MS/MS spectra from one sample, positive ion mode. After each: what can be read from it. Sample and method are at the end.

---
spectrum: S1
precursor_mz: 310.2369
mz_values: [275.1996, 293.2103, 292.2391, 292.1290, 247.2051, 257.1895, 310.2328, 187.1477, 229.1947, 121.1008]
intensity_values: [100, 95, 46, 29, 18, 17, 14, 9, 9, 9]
label: ["C18H27O2+", "C18H29O3+", null, null, "C17H27O+", "C18H25O+", null, null, "C17H25+", "C9H13+"]
ID: Likely formula C18H28O3 ([M+NH4]+, ion C18H32NO3+). (p = 0.79). It comes off at 303 s.
Structure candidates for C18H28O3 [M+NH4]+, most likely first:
- 0.10 FA 18:4+1O, CCC=CCC1C(=O)C=CC1CCCCCCCC(=O)O
- 0.04 12,13(S)-EOTrE, CCC=CCC1OC1=CC=CCCCCCCCC(=O)O
- 0.86 not listed

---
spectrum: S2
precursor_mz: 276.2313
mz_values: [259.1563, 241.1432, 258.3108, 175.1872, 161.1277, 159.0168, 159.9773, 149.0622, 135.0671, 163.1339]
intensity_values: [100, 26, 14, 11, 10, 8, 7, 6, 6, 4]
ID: Ion formula C18H30NO+; adduct and structure open. This scan alone may not settle the call. Some main peaks are unassigned, so the spectrum may be mixed. It comes off at 311 s.

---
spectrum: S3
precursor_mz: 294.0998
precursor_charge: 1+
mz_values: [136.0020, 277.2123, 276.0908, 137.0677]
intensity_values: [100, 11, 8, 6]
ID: Formula candidates: C11H20NO6S+, score 0.79. The first would be C11H19NO6S as [M+H]+. It comes off at 215 s.

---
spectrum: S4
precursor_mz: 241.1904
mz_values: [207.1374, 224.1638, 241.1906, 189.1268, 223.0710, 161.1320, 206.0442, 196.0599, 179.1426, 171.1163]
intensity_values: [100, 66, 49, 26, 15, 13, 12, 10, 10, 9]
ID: Losses from the precursor: NH3 to 224.1638. Formula candidates: C13H25N2O2+, score 0.67. The first would be C13H24N2O2 as [M+H]+. Assuming C13H25N2O2+: assigned ions: 224.1638 C13H22NO2+, 179.1426 C12H19O+, 161.1320 C12H17+. It comes off at 251 s.

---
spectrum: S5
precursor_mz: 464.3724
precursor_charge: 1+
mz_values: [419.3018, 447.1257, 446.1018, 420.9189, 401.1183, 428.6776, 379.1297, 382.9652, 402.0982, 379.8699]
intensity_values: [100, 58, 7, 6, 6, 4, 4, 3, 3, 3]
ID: Best ion formula, uncertain: C28H50NO4+. It comes off at 37 s.

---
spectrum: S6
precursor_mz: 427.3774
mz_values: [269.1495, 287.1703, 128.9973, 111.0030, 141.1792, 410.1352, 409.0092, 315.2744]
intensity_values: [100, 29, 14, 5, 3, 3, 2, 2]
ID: Ion formula C26H51O4+; adduct and structure open. This scan alone may not settle the call. Some main peaks are unassigned, so the spectrum may be mixed. It comes off at 221 s.

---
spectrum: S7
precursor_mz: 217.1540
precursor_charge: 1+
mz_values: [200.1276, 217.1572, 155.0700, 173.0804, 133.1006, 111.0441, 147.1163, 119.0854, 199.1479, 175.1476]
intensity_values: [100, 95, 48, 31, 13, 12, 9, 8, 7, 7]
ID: Losses from the precursor: NH3 to 200.1276. It comes off at 339 s.

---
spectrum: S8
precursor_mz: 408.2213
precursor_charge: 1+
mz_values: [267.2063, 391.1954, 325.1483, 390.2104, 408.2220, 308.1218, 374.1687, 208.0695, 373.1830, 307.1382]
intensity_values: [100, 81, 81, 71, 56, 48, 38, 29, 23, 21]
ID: Losses from the precursor: NH3 to 391.1954, H2O to 390.2104. It comes off at 321 s.

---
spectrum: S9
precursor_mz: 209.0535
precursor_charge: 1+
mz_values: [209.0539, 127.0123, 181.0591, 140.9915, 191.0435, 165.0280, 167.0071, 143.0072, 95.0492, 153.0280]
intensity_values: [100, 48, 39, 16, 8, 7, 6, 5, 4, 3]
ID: Best ion formula, uncertain: C12H12ClO+. What was isolated is the M+2 isotope of that ion. It comes off at 344 s.

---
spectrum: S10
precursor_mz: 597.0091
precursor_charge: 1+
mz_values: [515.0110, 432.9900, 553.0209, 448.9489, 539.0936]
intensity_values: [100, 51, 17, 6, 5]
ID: Reads as salt cluster ion (C14H21O14Na8+). This scan alone may not settle the call. (p = 0.92). It comes off at 204 s.

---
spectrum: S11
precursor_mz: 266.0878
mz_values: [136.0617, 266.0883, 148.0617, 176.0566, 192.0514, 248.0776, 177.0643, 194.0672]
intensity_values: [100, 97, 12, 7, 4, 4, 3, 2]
label: ["C5H6N5+", "precursor", "C6H6N5+", "C7H6N5O+", null, null, null, null]
ID: Tentatively Adenosine dialdehyde, Nc1ncnc2c1ncn2C(C=O)OC(C=O)CO (C10H11N5O4, [M+H]+). Class: Imidazopyrimidines. (p = 0.54). It comes off at 192 s.
Structure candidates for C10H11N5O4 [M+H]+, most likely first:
- 0.54 Adenosine dialdehyde, Nc1ncnc2c1ncn2C(C=O)OC(C=O)CO
- 0.10 5'-dehydroadenosine, Nc1ncnc2c1ncn2C1OC(C=O)C(O)C1O
- 0.36 not listed

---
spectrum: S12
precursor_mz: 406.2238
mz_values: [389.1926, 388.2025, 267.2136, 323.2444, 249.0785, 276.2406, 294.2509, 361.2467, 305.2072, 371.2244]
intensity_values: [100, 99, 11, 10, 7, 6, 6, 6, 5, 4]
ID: Ion formula C22H33ClN3O2+; adduct and structure open. This scan alone may not settle the call. Some main peaks are unassigned, so the spectrum may be mixed. It comes off at 312 s.

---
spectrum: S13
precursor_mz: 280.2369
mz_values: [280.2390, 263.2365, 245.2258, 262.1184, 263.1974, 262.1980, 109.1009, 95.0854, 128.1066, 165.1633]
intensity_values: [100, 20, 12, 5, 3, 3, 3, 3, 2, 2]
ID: Low-mass fragments fit 165.1633 C12H21+, 109.1009 C8H13+, 95.0854 C7H11+. It comes off at 295 s.

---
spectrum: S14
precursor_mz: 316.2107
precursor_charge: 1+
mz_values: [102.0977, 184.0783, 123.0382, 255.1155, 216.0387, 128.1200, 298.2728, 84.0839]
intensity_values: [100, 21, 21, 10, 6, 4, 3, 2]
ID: Ion formula C16H30NO5+; adduct and structure open. This scan alone may not settle the call. Some main peaks are unassigned, so the spectrum may be mixed. It comes off at 274 s.

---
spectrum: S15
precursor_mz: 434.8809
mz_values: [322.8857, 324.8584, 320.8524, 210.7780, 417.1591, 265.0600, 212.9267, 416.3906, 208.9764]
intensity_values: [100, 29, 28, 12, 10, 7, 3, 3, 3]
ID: Reads as inorganic or metal-containing ion. This scan alone may not settle the call. (p = 0.78). It comes off at 228 s.

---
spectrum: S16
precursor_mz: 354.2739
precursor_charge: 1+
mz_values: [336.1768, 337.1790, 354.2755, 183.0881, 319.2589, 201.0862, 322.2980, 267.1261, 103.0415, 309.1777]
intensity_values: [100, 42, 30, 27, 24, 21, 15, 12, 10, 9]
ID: Ion formula C19H36N3O3+; adduct and structure open. This scan alone may not settle the call. Some main peaks are unassigned, so the spectrum may be mixed. It comes off at 256 s.

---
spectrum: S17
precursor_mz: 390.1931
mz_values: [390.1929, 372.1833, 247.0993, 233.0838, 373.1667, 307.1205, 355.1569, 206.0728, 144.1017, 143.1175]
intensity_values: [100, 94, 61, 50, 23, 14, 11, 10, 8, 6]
label: ["precursor", "C21H27ClN3O+", "C14H16ClN2+", "C13H14ClN2+", "C21H26ClN2O2+", "C16H20ClN2O2+", "C21H24ClN2O+", "C12H13ClN+", "C7H14NO2+", "C7H15N2O+"]
ID: Likely formula C21H28ClN3O2 ([M+H]+, ion C21H29ClN3O2+). (p = 0.71). It comes off at 328 s.

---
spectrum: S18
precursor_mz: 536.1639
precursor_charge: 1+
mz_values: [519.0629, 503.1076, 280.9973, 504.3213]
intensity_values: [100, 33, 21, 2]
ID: Reads as siloxane background ion. This scan alone may not settle the call. (p = 0.93). It comes off at 230 s.

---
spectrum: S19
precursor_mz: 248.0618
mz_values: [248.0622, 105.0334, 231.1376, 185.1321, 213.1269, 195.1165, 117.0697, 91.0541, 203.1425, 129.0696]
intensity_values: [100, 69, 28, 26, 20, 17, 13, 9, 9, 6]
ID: Not annotated. It comes off at 367 s.

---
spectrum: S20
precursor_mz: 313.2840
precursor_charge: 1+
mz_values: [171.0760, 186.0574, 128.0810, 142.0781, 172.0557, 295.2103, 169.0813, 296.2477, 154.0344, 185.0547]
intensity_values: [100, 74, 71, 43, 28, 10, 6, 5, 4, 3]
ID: Best ion formula, uncertain: C18H37N2O2+. This scan alone may not settle the call. Some main peaks are unassigned, so the spectrum may be mixed. It comes off at 335 s.

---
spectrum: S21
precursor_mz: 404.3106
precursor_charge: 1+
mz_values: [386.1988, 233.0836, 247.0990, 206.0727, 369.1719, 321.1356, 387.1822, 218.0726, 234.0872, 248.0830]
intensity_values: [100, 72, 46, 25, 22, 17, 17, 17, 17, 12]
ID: No confident match or formula. It comes off at 375 s.

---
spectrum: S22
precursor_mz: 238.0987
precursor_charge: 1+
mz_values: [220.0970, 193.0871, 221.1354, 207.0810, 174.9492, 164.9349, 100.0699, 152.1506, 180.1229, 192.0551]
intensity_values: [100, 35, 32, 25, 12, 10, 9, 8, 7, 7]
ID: Ion formula C13H17ClNO+; adduct and structure open. This scan alone may not settle the call. Some main peaks are unassigned, so the spectrum may be mixed. It comes off at 118 s.

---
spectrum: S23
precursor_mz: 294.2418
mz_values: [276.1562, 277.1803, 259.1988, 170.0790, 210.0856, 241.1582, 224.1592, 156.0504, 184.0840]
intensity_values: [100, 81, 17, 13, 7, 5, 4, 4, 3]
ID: Ion formula C18H32NO2+; adduct and structure open. This scan alone may not settle the call. Some main peaks are unassigned, so the spectrum may be mixed. It comes off at 345 s.

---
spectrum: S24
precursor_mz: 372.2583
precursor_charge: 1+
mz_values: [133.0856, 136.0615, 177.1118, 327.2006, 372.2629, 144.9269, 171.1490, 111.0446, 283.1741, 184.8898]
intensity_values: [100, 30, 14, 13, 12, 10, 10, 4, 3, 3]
label: ["C6H13O3+", null, "C8H17O4+", "C14H31O8+", "precursor", null, null, null, null, null]
ID: Best ion formula, uncertain: C16H38NO8+. (p = 0.57). It comes off at 236 s.
Structure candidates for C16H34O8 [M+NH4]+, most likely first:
- 0.27 CCOCCOCCOCCOCCOCCOCCOCCO
- 0.05 CCC(O)COCCOCCOCCOCCOCCOCCO
- 0.68 not listed

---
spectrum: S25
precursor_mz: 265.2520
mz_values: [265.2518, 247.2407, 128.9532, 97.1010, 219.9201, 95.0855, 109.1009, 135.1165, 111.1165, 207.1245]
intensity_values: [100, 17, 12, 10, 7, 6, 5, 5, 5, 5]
label: ["precursor", "C18H31+", null, "C7H13+", null, "C7H11+", "C8H13+", "C10H15+", "C8H15+", null]
ID: Ion formula C18H33O+; adduct and structure open. Class: Fatty Acyls. (p = 0.99). It comes off at 129 s.

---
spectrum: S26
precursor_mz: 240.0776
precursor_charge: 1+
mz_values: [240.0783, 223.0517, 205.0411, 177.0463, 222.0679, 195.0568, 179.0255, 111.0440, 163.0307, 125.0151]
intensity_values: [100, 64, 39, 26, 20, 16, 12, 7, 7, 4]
label: ["precursor", "C12H12ClO2+", "C12H10ClO+", "C11H10Cl+", "C12H13ClNO+", "C11H12ClO+", "C10H8ClO+", "C6H7O2+", "C10H8Cl+", "C7H6Cl+ chlorobenzyl"]
ID: [M+H]+ of C12H14ClNO2, probably Hydroxynorketamine, NC1(c2ccccc2Cl)CCCC(O)C1=O. (p = 0.72). It comes off at 278 s.
Structure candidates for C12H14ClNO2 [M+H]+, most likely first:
- 0.72 Hydroxynorketamine, NC1(c2ccccc2Cl)CCCC(O)C1=O
- 0.05 2-amino-2-(2-chlorophenyl)-5-hydroxycyclohexan-1-one, NC1(c2ccccc2Cl)CCC(O)CC1=O
- 0.23 not listed

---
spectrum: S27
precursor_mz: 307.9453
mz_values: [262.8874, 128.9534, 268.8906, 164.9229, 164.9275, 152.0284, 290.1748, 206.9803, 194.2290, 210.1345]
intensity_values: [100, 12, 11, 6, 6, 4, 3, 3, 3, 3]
label: ["C9H2Cl3OS+", null, null, null, null, null, null, null, null, null]
ID: Best ion formula, uncertain: C11H9Cl3NOS+. (p = 0.74). It comes off at 60 s.

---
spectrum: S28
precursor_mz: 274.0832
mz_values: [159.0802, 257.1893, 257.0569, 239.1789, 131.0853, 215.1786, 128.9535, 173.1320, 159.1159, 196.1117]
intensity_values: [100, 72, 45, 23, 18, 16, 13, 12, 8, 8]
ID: Losses from the precursor: NH3 to 257.0569. Low-mass fragments fit 131.0853 C10H11+. It comes off at 336 s.

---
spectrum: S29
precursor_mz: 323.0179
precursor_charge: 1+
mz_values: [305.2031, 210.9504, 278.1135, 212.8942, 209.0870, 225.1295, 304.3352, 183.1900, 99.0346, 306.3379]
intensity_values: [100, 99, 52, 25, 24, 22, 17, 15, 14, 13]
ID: Unknown. It comes off at 224 s.

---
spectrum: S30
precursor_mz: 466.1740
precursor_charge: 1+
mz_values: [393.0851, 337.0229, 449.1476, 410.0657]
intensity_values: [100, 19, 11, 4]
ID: Losses from the precursor: NH3 to 449.1476. Formula candidates: C28H24N3O4+, score 0.67. Assuming C28H24N3O4+: main product ions: 449.1476 C28H21N2O4+, 393.0851 C24H13N2O4+. It comes off at 169 s.

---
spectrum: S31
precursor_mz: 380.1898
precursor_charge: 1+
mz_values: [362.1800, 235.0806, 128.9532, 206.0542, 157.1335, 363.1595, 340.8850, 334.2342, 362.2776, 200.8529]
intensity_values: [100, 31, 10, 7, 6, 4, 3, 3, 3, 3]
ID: Losses from the precursor: H2O to 362.1800. Low-mass fragments fit 157.1335 C8H17N2O+. Formula candidates: C15H27N5NaO5+, score 0.15. It comes off at 287 s.

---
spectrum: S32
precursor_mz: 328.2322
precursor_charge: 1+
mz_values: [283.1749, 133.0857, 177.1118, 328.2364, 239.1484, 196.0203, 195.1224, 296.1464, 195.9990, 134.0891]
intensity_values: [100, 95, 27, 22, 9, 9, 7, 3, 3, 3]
label: ["C12H27O7+", "C6H13O3+", "C8H17O4+", "precursor", "C10H23O6+", null, "C8H19O5+", null, null, null]
ID: Likely formula C14H30O7 ([M+NH4]+, ion C14H34NO7+). Class: Organooxygen compounds. (p = 0.81). It comes off at 232 s.
Structure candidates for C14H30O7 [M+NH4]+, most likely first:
- 0.47 CCOCCOCCOCCOCCOCCOCCO
- 0.53 not listed

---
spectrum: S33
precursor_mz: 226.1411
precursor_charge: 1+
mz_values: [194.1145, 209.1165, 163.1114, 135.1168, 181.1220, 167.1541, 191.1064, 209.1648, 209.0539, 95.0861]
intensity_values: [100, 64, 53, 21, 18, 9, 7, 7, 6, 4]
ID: Losses from the precursor: CH4O to 194.1145. It comes off at 208 s.

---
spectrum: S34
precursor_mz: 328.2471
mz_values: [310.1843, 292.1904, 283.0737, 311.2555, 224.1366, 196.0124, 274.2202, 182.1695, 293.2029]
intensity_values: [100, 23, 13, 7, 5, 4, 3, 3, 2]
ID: Ion formula C18H34NO4+; adduct and structure open. This scan alone may not settle the call. Some main peaks are unassigned, so the spectrum may be mixed. It comes off at 315 s.

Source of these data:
Source: Mus musculus
MS platform: LTQ Orbitrap Velos
Preparation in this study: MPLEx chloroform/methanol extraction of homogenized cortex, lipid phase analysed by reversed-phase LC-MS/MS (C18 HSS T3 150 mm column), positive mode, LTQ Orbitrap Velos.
Material: brain cortex
Strain: C57BL/6J
Time: 4 days
Treatment: mock (PBS)
Extract: MPLEx chloroform/methanol, lipid phase
Method: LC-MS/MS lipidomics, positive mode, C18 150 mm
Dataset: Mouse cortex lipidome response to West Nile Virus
Keywords: omics, lipidomics, WNV
